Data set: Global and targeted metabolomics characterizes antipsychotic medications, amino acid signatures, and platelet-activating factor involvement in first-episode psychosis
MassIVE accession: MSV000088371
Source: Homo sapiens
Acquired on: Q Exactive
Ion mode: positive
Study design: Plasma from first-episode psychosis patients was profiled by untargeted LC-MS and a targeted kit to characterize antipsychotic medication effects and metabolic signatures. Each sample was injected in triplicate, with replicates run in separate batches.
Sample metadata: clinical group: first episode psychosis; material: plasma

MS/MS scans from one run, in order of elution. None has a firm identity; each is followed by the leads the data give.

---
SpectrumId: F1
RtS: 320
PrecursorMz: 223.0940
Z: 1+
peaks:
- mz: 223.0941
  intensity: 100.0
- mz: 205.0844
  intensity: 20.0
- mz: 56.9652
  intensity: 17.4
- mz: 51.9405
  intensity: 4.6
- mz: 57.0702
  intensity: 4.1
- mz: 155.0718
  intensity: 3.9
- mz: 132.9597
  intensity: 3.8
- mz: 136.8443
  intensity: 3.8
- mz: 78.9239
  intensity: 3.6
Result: Ion formula probably C10H16NaO4+.

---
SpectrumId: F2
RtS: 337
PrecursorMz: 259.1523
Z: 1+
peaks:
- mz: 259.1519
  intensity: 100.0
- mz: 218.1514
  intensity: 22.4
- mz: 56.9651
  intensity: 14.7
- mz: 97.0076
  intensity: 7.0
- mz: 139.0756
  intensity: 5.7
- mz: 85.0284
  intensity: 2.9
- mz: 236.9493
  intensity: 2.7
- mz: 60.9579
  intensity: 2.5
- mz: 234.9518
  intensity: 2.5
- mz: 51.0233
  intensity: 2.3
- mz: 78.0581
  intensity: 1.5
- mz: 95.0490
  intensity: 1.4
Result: Small ions: 85.0284 C4H5O2+, 51.0233 C4H3+.

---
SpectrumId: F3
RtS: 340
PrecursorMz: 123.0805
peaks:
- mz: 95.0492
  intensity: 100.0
  ion: "C6H7O+ (C2H4 lost)"
- mz: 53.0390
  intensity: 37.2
  ion: "C4H5+ (C4H6O lost)"
- mz: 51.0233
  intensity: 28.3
  ion: "C4H3+ (C4H8O lost)"
- mz: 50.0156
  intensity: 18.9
  ion: "C4H2+•"
- mz: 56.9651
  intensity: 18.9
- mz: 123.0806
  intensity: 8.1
  ion: "precursor"
- mz: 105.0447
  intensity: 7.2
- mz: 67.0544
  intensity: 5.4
  ion: "C5H7+ (C3H4O lost)"
- mz: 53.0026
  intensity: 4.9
  ion: "C3HO+ (C5H10 lost)"
- mz: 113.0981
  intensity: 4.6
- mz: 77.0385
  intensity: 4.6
  ion: "C6H5+ (C2H6O lost)"
Result: Likely formula C8H10O ([M+H]+, ion C8H11O+). Confidence 0.88.
Candidates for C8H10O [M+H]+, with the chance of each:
  Ethyl phenyl ether, CCOc1ccccc1 (0.33)
  3-Ethylphenol, CCc1cccc(O)c1 (0.07)
  2-Ethylphenol, CCc1ccccc1O (0.05)
  4-Ethylphenol, CCc1ccc(O)cc1 (0.04)
  none of these (0.51)

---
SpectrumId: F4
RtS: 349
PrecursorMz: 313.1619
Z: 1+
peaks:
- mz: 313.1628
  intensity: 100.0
  ion: "precursor"
- mz: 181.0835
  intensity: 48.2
  ion: "C8H14NaO3+ (C6H12O3 lost)"
- mz: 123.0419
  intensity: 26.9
  ion: "C5H8NaO2+ (C9H18O4 lost)"
- mz: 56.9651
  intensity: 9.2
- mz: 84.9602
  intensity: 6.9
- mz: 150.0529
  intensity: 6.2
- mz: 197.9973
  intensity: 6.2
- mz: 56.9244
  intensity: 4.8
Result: Ion formula probably C14H26NaO6+. Confidence 0.72.

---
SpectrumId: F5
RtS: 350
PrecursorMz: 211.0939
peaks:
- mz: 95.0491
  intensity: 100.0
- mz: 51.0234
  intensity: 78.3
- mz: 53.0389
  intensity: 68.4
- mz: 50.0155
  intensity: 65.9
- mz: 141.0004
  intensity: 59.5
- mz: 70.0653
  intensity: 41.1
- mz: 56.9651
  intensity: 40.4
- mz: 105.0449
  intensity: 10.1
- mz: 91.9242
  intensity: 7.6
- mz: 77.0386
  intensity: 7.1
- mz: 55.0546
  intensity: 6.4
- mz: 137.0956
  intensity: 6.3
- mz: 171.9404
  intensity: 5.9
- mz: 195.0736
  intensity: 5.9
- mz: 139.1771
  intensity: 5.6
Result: Small ions: 105.0449 C6H5N2+, 70.0653 C4H8N+, 55.0546 C4H7+, 53.0389 C4H5+. Possible markers: 70.0653 (proline immonium). Candidate ion formulas, none certain: C7H11N6O2+, score 0.20.

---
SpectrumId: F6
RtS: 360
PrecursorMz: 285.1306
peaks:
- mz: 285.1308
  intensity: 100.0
  ion: "precursor"
- mz: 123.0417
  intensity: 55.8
  ion: "C5H8NaO2+ (C7H14O4 lost)"
- mz: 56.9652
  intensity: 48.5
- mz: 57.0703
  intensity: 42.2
  ion: "C4H9+"
- mz: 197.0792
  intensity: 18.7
  ion: "C8H14NaO4+ (C4H8O2 lost)"
- mz: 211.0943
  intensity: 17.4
  ion: "C9H16NaO4+ (C3H6O2 lost)"
- mz: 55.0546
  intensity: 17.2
  ion: "C4H7+"
- mz: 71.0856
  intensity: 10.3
  ion: "C5H11+"
- mz: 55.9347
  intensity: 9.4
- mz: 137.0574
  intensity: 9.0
  ion: "C6H10NaO2+ (C6H12O4 lost)"
- mz: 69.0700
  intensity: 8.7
  ion: "C5H9+"
- mz: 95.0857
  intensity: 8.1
  ion: "C7H11+ (C5H11NaO6 lost)"
- mz: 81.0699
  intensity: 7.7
  ion: "C6H9+"
- mz: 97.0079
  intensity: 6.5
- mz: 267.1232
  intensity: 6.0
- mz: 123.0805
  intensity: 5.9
  ion: "C8H11O+ (C4H11NaO5 lost)"
- mz: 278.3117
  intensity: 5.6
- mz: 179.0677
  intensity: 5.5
  ion: "C8H12NaO3+ (C4H10O3 lost)"
Result: Ion formula probably C12H22NaO6+. Confidence 0.80.

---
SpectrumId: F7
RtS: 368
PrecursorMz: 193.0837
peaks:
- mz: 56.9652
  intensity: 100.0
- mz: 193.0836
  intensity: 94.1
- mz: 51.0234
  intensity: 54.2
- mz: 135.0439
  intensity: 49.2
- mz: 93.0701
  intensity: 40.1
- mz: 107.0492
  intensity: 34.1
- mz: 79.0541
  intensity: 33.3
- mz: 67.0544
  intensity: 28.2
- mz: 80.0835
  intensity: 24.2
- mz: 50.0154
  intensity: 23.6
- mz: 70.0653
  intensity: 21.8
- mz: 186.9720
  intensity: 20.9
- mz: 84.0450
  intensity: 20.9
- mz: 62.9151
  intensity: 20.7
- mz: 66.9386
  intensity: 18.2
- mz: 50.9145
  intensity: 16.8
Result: Small ions: 93.0701 C7H9+, 84.0450 C4H6NO+, 79.0541 C6H7+, 70.0653 C4H8N+, 67.0544 C5H7+, 51.0234 C4H3+. Possible markers: 84.0450 (glutamate or glutamine fragment), 70.0653 (proline immonium).

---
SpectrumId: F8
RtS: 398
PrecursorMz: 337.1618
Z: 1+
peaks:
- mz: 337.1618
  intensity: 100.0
  ion: "precursor"
- mz: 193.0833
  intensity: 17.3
  ion: "C9H14NaO3+ (C7H12O3 lost)"
- mz: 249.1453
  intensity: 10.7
  ion: "C13H22NaO3+ (C3H4O3 lost)"
- mz: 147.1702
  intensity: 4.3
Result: Ion formula probably C16H26NaO6+. Confidence 0.90.

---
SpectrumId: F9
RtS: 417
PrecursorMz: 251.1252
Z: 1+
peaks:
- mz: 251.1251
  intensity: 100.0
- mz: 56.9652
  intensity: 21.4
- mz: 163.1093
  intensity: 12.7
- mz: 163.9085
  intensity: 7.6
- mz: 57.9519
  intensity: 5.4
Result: Ion formula probably C12H20NaO4+.

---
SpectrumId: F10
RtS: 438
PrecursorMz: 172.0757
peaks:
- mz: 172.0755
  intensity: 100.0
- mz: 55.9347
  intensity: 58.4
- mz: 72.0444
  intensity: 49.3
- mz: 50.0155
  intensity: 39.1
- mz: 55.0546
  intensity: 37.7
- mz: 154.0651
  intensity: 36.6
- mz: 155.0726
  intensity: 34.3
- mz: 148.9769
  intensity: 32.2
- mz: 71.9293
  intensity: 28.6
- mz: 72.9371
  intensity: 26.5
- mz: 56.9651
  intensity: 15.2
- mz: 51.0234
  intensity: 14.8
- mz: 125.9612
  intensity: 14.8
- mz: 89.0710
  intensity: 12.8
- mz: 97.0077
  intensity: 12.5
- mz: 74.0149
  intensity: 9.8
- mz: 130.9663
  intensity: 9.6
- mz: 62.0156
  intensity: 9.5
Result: Ion formula probably C11H10NO+.

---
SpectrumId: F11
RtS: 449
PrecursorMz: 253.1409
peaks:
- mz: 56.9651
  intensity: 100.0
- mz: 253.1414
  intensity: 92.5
  ion: "precursor"
- mz: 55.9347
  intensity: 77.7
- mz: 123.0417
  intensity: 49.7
  ion: "C5H8NaO2+ (C7H14O2 lost)"
- mz: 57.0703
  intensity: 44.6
  ion: "C4H9+ (C8H13NaO4 lost)"
- mz: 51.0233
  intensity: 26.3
  ion: "C4H3+"
- mz: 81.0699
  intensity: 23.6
  ion: "C6H9+ (C6H13NaO4 lost)"
- mz: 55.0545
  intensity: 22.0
  ion: "C4H7+ (C8H15NaO4 lost)"
- mz: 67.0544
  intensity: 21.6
  ion: "C5H7+ (C7H15NaO4 lost)"
- mz: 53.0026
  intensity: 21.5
  ion: "C3HO+"
- mz: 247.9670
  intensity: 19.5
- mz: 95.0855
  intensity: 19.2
  ion: "C7H11+ (C5H11NaO4 lost)"
- mz: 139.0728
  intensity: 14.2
  ion: "C6H12NaO2+ (C6H10O2 lost)"
- mz: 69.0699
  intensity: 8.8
  ion: "C5H9+ (C7H13NaO4 lost)"
- mz: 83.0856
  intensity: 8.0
  ion: "C6H11+ (C6H11NaO4 lost)"
- mz: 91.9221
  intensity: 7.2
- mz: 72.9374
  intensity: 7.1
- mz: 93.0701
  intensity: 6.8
  ion: "C7H9+ (C5H13NaO4 lost)"
Result: Ion formula probably C12H22NaO4+. This spectrum alone may not be enough to confirm it. Confidence 0.67.

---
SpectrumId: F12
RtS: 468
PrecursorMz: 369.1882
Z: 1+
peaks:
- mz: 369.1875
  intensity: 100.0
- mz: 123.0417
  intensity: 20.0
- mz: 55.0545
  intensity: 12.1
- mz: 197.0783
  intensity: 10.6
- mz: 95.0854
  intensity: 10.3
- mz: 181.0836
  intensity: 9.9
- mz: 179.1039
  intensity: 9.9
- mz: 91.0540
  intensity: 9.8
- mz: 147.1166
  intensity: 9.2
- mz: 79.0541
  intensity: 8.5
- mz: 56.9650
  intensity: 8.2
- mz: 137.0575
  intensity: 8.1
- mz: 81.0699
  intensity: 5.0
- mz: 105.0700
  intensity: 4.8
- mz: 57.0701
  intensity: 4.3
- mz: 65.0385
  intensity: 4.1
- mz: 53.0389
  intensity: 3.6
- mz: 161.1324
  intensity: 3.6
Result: Small ions: 161.1324 C12H17+, 147.1166 C11H15+, 105.0700 C8H9+, 95.0854 C7H11+, 91.0540 C7H7+, 81.0699 C6H9+, 79.0541 C6H7+, 65.0385 C5H5+, 57.0701 C4H9+, 55.0545 C4H7+, 53.0389 C4H5+. Possible markers: 91.0540 (benzyl or tropylium). Candidate ion formulas, none certain: C17H30NaO7+, score 0.12.

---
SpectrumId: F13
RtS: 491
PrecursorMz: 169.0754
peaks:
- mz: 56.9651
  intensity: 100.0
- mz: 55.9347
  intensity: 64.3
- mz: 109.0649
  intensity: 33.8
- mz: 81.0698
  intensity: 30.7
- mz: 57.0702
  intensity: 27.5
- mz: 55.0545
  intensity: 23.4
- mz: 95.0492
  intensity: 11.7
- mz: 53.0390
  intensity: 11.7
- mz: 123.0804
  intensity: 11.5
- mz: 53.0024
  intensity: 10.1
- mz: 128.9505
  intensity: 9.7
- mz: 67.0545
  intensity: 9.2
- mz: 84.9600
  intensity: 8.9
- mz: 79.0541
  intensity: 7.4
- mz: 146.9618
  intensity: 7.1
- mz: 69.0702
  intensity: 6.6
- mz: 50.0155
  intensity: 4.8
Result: Small ions: 79.0541 C6H7+, 67.0545 C5H7+, 57.0702 C4H9+, 53.0390 C4H5+.

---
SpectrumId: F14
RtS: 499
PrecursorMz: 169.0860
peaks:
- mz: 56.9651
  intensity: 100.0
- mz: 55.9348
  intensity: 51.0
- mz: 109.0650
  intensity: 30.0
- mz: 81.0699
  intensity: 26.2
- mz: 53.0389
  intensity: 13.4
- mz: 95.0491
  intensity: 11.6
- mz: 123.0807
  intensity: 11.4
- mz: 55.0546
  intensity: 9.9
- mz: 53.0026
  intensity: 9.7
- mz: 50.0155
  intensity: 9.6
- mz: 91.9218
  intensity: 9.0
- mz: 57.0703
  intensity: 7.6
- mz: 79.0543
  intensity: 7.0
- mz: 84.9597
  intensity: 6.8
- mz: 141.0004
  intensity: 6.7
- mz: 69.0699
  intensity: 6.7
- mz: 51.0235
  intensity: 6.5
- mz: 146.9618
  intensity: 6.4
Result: Likely formula C9H12O3 ([M+H]+, ion C9H13O3+). Much of the strong signal is not assigned to this ion.

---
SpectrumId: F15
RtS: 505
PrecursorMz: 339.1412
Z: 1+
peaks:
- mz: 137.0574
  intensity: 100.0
  ion: "C6H10NaO2+"
- mz: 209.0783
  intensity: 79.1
  ion: "C9H14NaO4+ (C6H10O3 lost)"
- mz: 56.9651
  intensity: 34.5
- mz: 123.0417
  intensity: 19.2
  ion: "C5H8NaO2+"
- mz: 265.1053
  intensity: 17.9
  ion: "C12H18NaO5+ (C3H6O2 lost)"
- mz: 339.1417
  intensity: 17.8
  ion: "precursor"
- mz: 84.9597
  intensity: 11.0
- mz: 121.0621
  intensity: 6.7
  ion: "C6H10NaO+"
- mz: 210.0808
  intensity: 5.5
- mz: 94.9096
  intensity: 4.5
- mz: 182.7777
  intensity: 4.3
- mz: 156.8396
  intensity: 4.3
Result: Likely formula C15H24O7 ([M+Na]+, ion C15H24NaO7+). Confidence 0.90.
